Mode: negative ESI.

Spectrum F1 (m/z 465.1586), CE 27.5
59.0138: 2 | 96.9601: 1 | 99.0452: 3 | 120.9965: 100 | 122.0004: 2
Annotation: Tentative formulas, best first: C23H29O8S- (score 0.25, explains 91%).

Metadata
Source given for the study: Helianthus annuus
Instrument: Q Exactive
Project: Reference metabolome of Helianthus annuus, several tissues, redundant spectra removed
